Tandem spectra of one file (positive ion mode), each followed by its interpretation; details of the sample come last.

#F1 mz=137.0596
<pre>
1) 137.060  100 [C8H9O2+ precursor]
2) 95.085  29
3) 81.070  26 [C6H9+]
4) 109.065  22 [C7H9O+]
5) 67.055  19 [C5H7+]
6) 122.036  6 [C7H6O2+•]
7) 91.054  6 [C7H7+]
8) 96.044  5
9) 79.054  5 [C6H7+]
10) 95.049  3 [C6H7O+]
11) 123.860  3
12) 56.965  2
13) 69.040  2
</pre>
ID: Composition C8H9O2+; not identified further. (p = 1.00). tR 4.8 min.

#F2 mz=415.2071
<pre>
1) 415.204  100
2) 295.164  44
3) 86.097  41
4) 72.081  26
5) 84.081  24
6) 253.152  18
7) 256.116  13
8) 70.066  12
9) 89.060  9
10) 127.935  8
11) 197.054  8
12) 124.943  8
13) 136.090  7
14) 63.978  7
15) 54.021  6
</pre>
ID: Tentative formulas, best first: C19H31N2O8+ (75% of fragment height). Small ions: 89.060 C4H9O2+, 86.097 C5H12N+, 84.081 C5H10N+, 72.081 C4H10N+, 70.066 C4H8N+. Often a marker: 89.060 (polyethylene glycol unit), 86.097 (leucine or isoleucine immonium), 84.081 (lysine or pipecolate immonium); isomers are possible. tR 2.7 min.

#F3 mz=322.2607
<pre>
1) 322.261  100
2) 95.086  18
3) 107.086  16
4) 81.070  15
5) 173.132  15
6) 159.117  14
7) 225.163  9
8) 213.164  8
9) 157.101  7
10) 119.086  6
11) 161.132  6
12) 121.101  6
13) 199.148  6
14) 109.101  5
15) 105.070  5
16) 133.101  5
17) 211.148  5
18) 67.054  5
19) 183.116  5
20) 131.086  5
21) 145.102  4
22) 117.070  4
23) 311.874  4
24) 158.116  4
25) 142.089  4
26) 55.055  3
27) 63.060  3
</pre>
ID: Small ions: 121.101 C9H13+, 119.086 C9H11+, 117.070 C9H9+, 109.101 C8H13+, 107.086 C8H11+, 105.070 C8H9+, 95.086 C7H11+, 81.070 C6H9+, 67.054 C5H7+. tR 5.4 min.

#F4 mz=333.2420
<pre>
1) 123.044  100 [C7H7O2+]
2) 333.242  9 [C21H33O3+ precursor]
3) 292.783  7
4) 220.121  7
5) 160.839  7
6) 56.950  6
7) 102.062  6
</pre>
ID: Ion formula probably C21H33O3+. (p = 0.84). tR 6.3 min.
Ranked candidates for C21H32O3 [M+H]+: CC1(C)CCCC2(C)C1CCC(C)(O)C2Cc1ccc(O)c(O)c1 13%; CC1(C)CCCC2(C)C1CCC(C)(O)C2Cc1cc(O)ccc1O 4%; other 83%

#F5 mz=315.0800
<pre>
1) 133.065  100 [C9H9O+]
2) 297.111  18
3) 107.049  14 [C7H7O+]
4) 123.044  12 [C7H7O2+]
5) 279.101  10
6) 297.075  8
7) 165.055  8 [C9H9O3+]
8) 315.083  8 [C16H15N2O3S+ precursor]
9) 149.059  7 [C9H9O2+]
10) 105.070  5 [C8H9+]
11) 156.077  5
12) 145.065  4 [C10H9O+]
</pre>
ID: Ion formula probably C16H15N2O3S+. (p = 0.53). tR 3.6 min.

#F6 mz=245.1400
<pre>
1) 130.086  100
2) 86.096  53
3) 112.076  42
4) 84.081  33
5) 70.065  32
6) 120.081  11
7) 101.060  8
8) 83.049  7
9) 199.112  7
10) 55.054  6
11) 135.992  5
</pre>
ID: Small ions: 120.081 C8H10N+, 112.076 C6H10NO+, 101.060 C5H9O2+, 86.096 C5H12N+, 84.081 C5H10N+, 83.049 C5H7O+, 70.065 C4H8N+, 55.054 C4H7+. Often a marker: 86.096 (leucine or isoleucine immonium), 84.081 (lysine or pipecolate immonium), 70.065 (proline immonium); isomers are possible. tR 2.9 min.

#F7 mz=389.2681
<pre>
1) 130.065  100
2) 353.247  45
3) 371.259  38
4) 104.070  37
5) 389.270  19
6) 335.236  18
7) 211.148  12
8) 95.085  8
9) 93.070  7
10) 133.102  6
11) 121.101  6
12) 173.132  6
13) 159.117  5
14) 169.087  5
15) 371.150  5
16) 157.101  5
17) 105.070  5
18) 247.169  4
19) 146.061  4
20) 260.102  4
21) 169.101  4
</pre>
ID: Composition C24H37O4+; not identified further. Much of the strong signal is not assigned to this ion. tR 3.7 min.

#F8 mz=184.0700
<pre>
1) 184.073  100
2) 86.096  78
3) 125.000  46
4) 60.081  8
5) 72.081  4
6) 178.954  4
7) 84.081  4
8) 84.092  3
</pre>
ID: Small ions: 60.081 C3H10N+. tR 2.1 min.

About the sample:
Source: Mus musculus
Acquired on: Q Exactive
This injection: extract: methanol-water (1:1); treatment: BBS (control); material: stool; method: C18 reverse phase, positive mode, Q Exactive; strain: C57BL/6N; latitude and longitude as deposited: 42.06 N, 87.67 W; sleep: sleep deprivation; time: post stress
Project: ONR Primary - Stool
Tags: sleep, GNPS, ONR, Stool, Metabolomics
MassIVE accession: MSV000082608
